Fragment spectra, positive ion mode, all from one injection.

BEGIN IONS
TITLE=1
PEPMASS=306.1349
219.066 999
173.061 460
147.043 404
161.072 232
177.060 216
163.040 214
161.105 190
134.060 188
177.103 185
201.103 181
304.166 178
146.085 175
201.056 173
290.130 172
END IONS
Tentative composition C16H20NO5+. A better scan would help confirm this. RT = 3.8 min

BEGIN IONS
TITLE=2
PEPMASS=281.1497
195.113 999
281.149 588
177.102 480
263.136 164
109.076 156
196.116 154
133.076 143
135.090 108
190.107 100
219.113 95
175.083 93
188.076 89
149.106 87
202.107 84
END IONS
Tentative formulas, best first: C14H21N2O4+ (73% of fragment height). If right, neutral C14H20N2O4, [M+H]+. Assuming C14H21N2O4+: peaks explained: 219.113 C12H15N2O2+, 202.107 C9H16NO4+, 195.113 C10H15N2O2+, 190.107 C8H16NO4+, 177.102 C10H13N2O+, 133.076 C8H9N2+, 109.076 C6H9N2+. RT = 3.8 min

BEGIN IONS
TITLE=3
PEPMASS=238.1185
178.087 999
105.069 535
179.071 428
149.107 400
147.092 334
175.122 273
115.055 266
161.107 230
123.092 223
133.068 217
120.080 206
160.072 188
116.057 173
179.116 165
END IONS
Tentative composition C11H16N3O3+. This ion alone may not settle the call. Estimated probability 0.68. RT = 3.8 min.
Annotated peaks: 105.069 C8H9+; 115.055 C9H7+; 120.080 C8H10N+; 123.092 C7H11N2+; 149.107 C9H13N2+; 160.072 C5H10N3O3+; 161.107 C10H13N2+; 178.087 C10H12NO2+; 179.071 C10H11O3+

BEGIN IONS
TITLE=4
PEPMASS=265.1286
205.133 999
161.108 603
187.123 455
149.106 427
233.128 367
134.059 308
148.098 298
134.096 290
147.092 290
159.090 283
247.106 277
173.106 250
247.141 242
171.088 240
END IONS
Ion C12H17N4O3+, likely [M+H]+ of C12H16N4O3; structure open. A better scan would help confirm this. Estimated probability 0.73. RT = 3.8 min.
Candidates for C12H16N4O3 [M+H]+, with the chance of each: [N-]=[N+]=NCCCNC(=O)CCc1ccc(O)c(O)c1 (in silico), p=13%; N-(3-azidopropyl)-3-(2,5-dihydroxyphenyl)propanamide, [N-]=[N+]=NCCCNC(=O)CCc1cc(O)ccc1O, p=3%; not listed, p=84%
Annotated peaks: 134.059 C6H6N4+•; 134.096 C9H12N+; 149.106 C9H13N2+; 159.090 C10H11N2+; 161.108 C10H13N2+; 171.088 C6H11N4O2+; 173.106 C11H13N2+

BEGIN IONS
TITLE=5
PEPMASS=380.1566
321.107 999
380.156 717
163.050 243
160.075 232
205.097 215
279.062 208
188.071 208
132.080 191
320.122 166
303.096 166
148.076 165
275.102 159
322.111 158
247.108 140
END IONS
Ion C16H22N5O6+, likely [M+H]+ of C16H21N5O6; structure open. Estimated probability 0.75. RT = 3.9 min.
Annotated peaks: 132.080 C9H10N+; 148.076 C9H10NO+; 160.075 C10H10NO+; 163.050 C8H7N2O2+; 188.071 C11H10NO2+; 205.097 C11H13N2O2+; 247.108 C13H15N2O3+; 275.102 C14H15N2O4+; 279.062 C12H11N2O6+; 320.122 C15H18N3O5+; 321.107 C15H17N2O6+; 380.156 C16H22N5O6+ (precursor)

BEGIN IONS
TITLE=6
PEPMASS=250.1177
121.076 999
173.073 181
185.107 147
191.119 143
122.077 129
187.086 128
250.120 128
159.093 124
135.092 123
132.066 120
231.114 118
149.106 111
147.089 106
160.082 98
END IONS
Tentative composition C12H16N3O3+. A better scan would help confirm this. Estimated probability 0.79. RT = 3.9 min.
Candidates for C12H17N3O4 [M+H-H2O]+, with the chance of each: Agaritine, NC(CCC(=O)NNc1ccc(CO)cc1)C(=O)O, p=28%; not listed, p=72%
Annotated peaks: 121.076 C7H9N2+; 132.066 C5H10NO3+; 187.086 C11H11N2O+; 250.120 C12H16N3O3+ (precursor)

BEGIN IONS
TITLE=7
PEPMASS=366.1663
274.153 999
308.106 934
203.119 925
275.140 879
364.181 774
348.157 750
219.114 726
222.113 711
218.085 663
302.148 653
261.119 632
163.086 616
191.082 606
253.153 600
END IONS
Tentative composition C17H24N3O6+. This ion alone may not settle the call. Estimated probability 0.71. RT = 4.0 min.
Annotated peaks: 163.086 C9H11N2O+; 191.082 C10H11N2O2+; 203.119 C12H15N2O+; 218.085 C15H10N2+•; 219.114 C12H15N2O2+; 222.113 C12H16NO3+; 253.153 C13H21N2O3+; 274.153 C15H20N3O2+; 275.140 C15H19N2O3+; 302.148 C16H20N3O3+; 348.157 C17H22N3O5+

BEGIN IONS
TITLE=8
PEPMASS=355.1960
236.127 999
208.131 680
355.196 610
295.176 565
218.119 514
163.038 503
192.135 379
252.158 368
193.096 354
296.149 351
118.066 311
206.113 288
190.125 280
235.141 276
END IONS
Losses from the precursor: C2H4O2 to 295.176. Small ions: 118.066 C8H8N+. RT = 4.1 min

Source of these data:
Organism or sample type: Solanum tuberosum
Acquired on: maXis Impact
Study design: Metabolites of potato tubers were profiled by C18 LC-MS/MS in positive mode. Six potato types with white, red or purple flesh were compared after six processing methods (raw, baked, fried, chipped, microwaved, steamed), with three replicates each.
Material: potato tuber
Strain: Mountain Rose
Flesh color: Red
Method: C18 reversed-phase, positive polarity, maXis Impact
Treatment: Chips
Data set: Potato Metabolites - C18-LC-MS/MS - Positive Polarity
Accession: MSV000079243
